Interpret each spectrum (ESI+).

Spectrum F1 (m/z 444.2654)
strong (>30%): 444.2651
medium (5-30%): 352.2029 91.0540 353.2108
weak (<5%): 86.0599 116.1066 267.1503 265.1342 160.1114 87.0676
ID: Fragments with one fitting formula: 91.0540 C7H7+, 86.0599 C4H8NO+. Commonly read as 91.0540 (benzyl or tropylium), though other structures fit. Ranked ion formulas (unconfirmed): C27H39ClNO2+ (score 0.24, explains 100%). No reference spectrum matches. RT 4.9 min.

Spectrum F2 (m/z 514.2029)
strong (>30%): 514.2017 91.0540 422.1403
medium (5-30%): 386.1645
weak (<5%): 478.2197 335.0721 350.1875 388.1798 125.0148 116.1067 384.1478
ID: Ranked ion formulas (unconfirmed): C20H37NO12P+ (score 0.54, explains 89%). Assuming C20H37NO12P+: fragment formulas: 422.1403 C13H29NO12P+, 350.1875 C19H29NO3P+, 335.0721 C9H20O11P+, 91.0540 C7H7+. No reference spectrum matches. RT 4.9 min.

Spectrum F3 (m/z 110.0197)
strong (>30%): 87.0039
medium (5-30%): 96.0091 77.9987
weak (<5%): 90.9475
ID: Reads as magnesium adduct ion (MgC2H4N3O+). A better scan would help confirm this. RT 5.0 min.

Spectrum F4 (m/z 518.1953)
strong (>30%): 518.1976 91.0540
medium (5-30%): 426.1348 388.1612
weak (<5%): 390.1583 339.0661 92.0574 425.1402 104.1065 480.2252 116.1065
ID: Fragments with one fitting formula: 91.0540 C7H7+. Commonly read as 91.0540 (benzyl or tropylium), though other structures fit. Ranked ion formulas (unconfirmed): C21H32N3O12+ (score 0.15, explains 86%). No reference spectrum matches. RT 5.0 min.

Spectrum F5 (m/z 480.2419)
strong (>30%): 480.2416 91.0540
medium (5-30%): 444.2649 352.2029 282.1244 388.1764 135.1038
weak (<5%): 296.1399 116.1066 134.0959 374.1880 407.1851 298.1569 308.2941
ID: Precursor loses HCl to 444.2649. Fragments with one fitting formula: 134.0959 C9H12N+, 91.0540 C7H7+. Commonly read as 91.0540 (benzyl or tropylium), though other structures fit. Formula: undetermined. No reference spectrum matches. RT 5.0 min.

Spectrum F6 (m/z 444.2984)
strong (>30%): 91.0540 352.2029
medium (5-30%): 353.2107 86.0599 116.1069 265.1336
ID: Fragments with one fitting formula: 116.1069 C6H14NO+, 91.0540 C7H7+, 86.0599 C4H8NO+. Commonly read as 91.0540 (benzyl or tropylium), though other structures fit. Formula: undetermined. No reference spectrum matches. RT 5.0 min.

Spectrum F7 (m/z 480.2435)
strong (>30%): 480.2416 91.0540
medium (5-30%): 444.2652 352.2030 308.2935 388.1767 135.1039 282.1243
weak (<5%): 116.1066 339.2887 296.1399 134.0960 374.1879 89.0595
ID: Fragments with one fitting formula: 134.0960 C9H12N+, 116.1066 C6H14NO+, 91.0540 C7H7+. Commonly read as 91.0540 (benzyl or tropylium), though other structures fit. Formula: undetermined. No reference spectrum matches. RT 5.0 min.

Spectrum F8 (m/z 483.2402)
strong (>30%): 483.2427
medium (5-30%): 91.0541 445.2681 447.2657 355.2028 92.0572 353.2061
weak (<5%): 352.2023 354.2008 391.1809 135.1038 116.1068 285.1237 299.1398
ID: Fragments with one fitting formula: 116.1068 C6H14NO+, 91.0541 C7H7+. Commonly read as 91.0541 (benzyl or tropylium), though other structures fit. Formula: undetermined. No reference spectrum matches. RT 5.0 min.

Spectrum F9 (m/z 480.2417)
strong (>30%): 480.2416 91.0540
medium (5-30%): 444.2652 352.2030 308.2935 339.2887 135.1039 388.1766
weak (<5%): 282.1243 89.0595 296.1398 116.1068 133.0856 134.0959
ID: Precursor loses HCl to 444.2652. Fragments with one fitting formula: 134.0959 C9H12N+, 133.0856 C6H13O3+, 116.1068 C6H14NO+, 91.0540 C7H7+, 89.0595 C4H9O2+. Commonly read as 91.0540 (benzyl or tropylium), though other structures fit. Formula: undetermined. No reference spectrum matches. RT 5.0 min.

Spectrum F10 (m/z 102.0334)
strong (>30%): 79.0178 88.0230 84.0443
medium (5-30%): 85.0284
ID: Formula: undetermined. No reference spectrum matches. RT 5.0 min.

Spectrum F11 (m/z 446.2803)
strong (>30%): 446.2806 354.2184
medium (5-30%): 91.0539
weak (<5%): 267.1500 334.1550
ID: [M]+ of C27H41ClNO2; best candidate, uncertain: Strepthonium A, CC(C)(C)CC(C)(C)c1ccc(OCCOCC[N+](C)(C)Cc2ccccc2)c(Cl)c1. Class: Benzene and substituted derivatives. RT 5.0 min.
Annotated peaks: 446.2806 precursor | 354.2184 C20H33ClNO2+ loss of C7H8 | 267.1500 C16H24ClO+ | 91.0539 C7H7+
Possible structures for C27H41ClNO2 [M]+ (probability): 0.65 Strepthonium A, CC(C)(C)CC(C)(C)c1ccc(OCCOCC[N+](C)(C)Cc2ccccc2)c(Cl)c1 | 0.35 not listed

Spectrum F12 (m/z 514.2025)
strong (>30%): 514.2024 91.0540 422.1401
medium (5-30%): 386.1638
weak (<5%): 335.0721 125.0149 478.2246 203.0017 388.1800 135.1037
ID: Fragments with one fitting formula: 91.0540 C7H7+. Commonly read as 91.0540 (benzyl or tropylium), though other structures fit. Ranked ion formulas (unconfirmed): C22H32N3O11+ (score 0.11, explains 91%). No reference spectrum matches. RT 5.0 min.

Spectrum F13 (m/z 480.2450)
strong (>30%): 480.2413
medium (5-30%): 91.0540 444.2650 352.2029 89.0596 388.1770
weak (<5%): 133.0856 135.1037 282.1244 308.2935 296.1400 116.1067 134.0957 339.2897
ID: Fragments with one fitting formula: 134.0957 C9H12N+, 133.0856 C6H13O3+, 116.1067 C6H14NO+, 91.0540 C7H7+, 89.0596 C4H9O2+. Commonly read as 91.0540 (benzyl or tropylium), 89.0596 (polyethylene glycol unit), though other structures fit. Formula: undetermined. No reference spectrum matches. RT 5.1 min.

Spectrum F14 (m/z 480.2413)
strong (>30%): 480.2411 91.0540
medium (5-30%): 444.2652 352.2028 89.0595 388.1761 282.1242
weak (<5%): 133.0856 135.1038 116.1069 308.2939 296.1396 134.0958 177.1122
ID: Precursor loses HCl to 444.2652. Fragments with one fitting formula: 134.0958 C9H12N+, 133.0856 C6H13O3+, 116.1069 C6H14NO+, 91.0540 C7H7+, 89.0595 C4H9O2+. Commonly read as 91.0540 (benzyl or tropylium), 89.0595 (polyethylene glycol unit), though other structures fit. Formula: undetermined. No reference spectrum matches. RT 5.1 min.

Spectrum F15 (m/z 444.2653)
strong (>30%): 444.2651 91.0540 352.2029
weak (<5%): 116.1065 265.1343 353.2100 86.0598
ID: Fragments with one fitting formula: 91.0540 C7H7+. Commonly read as 91.0540 (benzyl or tropylium), though other structures fit. Ranked ion formulas (unconfirmed): C27H39ClNO2+ (score 0.27, explains 100%). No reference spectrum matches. RT 5.1 min.

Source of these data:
Species: Homo sapiens
MS platform: Q Exactive
Preparation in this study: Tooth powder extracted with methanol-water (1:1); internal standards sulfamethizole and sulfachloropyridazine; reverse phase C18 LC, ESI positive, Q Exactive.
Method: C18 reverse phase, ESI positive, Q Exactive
Material: tooth powder
Extract: methanol-water (1:1)
Clinical group: no disease reported
Study: phase2 1000 teeth
